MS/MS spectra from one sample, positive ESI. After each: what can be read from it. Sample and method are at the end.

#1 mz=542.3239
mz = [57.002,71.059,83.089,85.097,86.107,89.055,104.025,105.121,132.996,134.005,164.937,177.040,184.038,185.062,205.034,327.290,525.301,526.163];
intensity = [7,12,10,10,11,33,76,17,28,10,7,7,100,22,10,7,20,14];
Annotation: Ion formula probably C28H49NO7P+. Retention time: 14.4 min.

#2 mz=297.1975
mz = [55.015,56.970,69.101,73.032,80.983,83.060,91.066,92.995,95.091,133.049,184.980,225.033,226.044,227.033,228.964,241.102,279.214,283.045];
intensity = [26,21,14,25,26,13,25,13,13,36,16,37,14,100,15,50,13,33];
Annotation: No confident formula. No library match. Retention time: 14.5 min.

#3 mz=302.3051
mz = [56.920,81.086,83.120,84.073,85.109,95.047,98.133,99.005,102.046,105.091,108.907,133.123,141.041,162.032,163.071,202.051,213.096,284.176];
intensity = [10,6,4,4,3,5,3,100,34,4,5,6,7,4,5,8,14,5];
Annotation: Ion formula probably C18H40NO2+. Much of the strong signal is not assigned to this ion. Retention time: 14.5 min.

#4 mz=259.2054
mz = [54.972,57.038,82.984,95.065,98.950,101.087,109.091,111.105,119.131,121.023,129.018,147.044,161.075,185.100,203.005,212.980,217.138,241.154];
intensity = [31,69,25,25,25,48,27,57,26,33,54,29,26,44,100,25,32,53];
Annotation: No confident formula. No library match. Retention time: 14.5 min.

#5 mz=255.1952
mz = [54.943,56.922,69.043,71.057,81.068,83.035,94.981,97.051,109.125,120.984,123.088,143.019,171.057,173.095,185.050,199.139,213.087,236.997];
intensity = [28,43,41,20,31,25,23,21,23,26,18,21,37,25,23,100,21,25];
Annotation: No confident formula. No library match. Retention time: 14.5 min.

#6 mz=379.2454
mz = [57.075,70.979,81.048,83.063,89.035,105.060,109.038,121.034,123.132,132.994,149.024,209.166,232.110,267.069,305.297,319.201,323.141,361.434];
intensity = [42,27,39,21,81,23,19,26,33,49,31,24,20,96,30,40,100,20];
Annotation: No confident formula. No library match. Retention time: 14.5 min.

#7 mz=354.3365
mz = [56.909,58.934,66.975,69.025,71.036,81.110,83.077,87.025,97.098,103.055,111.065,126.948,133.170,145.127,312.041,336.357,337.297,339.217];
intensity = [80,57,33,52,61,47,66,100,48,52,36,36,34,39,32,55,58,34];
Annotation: Ion formula probably C22H44NO2+. Retention time: 14.5 min.

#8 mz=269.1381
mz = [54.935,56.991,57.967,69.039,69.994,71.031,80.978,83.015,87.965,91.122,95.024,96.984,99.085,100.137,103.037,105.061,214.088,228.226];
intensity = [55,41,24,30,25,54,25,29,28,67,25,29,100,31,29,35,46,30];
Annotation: No confident formula. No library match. Retention time: 14.5 min.

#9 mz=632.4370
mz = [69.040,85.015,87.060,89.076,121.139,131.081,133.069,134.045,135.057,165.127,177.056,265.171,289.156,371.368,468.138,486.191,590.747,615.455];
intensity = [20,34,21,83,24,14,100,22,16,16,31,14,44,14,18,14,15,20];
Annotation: No confident formula. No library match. Retention time: 14.5 min.

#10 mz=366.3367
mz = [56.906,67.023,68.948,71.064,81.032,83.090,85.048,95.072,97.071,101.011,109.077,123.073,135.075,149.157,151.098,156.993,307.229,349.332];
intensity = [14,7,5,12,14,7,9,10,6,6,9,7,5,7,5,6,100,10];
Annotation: Ion formula probably C23H44NO2+. Much of the strong signal is not assigned to this ion. Retention time: 14.6 min.

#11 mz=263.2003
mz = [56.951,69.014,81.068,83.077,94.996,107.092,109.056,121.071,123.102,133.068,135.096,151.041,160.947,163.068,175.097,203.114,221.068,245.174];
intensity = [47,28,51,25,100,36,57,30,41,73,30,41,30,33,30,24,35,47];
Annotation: Ion formula probably C17H27O2+. Much of the strong signal is not assigned to this ion. Retention time: 14.6 min.

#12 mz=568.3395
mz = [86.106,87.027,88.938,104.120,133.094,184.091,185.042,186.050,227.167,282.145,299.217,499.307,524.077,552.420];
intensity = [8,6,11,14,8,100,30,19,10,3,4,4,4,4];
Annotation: Ion formula probably C30H51NO7P+. This scan alone may not settle the call. Much of the strong signal is not assigned to this ion. Retention time: 14.6 min.

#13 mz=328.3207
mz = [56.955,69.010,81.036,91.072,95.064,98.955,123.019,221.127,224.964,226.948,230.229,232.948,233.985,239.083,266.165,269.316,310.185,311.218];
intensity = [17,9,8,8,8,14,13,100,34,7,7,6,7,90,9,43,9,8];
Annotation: Ion formula probably C20H42NO2+. Much of the strong signal is not assigned to this ion. Retention time: 14.6 min.

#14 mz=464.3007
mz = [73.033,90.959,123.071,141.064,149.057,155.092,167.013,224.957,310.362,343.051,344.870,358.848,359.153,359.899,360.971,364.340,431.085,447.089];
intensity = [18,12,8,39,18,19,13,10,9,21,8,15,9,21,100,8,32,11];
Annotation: No confident formula. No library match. Retention time: 14.6 min.

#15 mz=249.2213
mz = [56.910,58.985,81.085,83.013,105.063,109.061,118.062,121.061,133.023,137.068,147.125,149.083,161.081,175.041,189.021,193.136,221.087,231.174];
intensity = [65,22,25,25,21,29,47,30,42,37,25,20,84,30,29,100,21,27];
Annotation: No confident formula. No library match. Retention time: 14.6 min.

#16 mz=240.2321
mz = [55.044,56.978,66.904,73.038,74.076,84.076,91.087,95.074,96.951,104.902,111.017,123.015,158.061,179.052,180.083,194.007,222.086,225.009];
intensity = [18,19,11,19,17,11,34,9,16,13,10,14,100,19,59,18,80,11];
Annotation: Ion formula probably C15H30NO+. Retention time: 14.6 min.

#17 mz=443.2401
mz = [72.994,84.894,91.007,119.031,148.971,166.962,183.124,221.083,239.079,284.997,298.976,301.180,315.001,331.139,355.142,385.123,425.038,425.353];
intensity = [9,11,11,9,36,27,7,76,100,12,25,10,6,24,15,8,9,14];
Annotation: Ion formula probably C24H36NaO6+. This scan alone may not settle the call. Retention time: 14.6 min.

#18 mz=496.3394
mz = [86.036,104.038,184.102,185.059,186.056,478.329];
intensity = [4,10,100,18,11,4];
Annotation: Ion formula probably C24H51NO7P+. Retention time: 14.6 min.

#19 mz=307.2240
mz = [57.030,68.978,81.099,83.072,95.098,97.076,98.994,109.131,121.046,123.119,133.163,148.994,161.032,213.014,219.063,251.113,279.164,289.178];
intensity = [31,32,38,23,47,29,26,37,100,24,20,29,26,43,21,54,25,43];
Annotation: No confident formula. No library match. Retention time: 14.6 min.

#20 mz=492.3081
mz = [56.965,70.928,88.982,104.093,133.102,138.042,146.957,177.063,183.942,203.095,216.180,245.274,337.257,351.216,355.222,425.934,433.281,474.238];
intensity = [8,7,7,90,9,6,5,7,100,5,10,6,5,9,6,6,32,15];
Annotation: Ion formula probably C24H47NO7P+. This scan alone may not settle the call. Retention time: 14.6 min.

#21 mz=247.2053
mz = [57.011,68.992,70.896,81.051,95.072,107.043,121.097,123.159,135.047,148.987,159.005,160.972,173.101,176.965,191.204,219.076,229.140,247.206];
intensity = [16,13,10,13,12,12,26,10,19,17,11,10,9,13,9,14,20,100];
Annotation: No confident formula. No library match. Retention time: 14.6 min.

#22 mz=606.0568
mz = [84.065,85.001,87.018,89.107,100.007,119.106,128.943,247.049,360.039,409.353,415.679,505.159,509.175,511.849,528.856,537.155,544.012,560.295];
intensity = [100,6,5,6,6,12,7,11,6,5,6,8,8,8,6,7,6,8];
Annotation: No confident formula. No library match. Retention time: 14.6 min.

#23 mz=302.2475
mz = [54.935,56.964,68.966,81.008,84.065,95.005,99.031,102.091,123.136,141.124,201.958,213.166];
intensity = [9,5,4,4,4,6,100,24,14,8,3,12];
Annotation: Ion formula probably C20H32NO+. Much of the strong signal is not assigned to this ion. Retention time: 14.6 min.

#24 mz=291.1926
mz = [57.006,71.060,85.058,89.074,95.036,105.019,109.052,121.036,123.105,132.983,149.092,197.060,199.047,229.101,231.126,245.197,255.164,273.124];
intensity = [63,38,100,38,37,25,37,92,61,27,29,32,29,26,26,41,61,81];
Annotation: No confident formula. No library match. Retention time: 14.6 min.

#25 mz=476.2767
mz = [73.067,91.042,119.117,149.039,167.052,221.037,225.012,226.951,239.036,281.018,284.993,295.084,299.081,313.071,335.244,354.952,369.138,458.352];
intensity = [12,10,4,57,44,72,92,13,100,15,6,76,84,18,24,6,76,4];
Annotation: Reads as siloxane background ion. This scan alone may not settle the call. (p = 0.93). Retention time: 14.6 min.

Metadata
Species: Homo sapiens
MS platform: Orbitrap Eclipse
Study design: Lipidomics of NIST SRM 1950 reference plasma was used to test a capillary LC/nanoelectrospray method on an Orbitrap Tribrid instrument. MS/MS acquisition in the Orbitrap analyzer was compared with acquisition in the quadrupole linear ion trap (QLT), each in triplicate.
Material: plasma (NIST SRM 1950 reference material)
Method: MS/MS in quadrupole linear ion trap
Dataset: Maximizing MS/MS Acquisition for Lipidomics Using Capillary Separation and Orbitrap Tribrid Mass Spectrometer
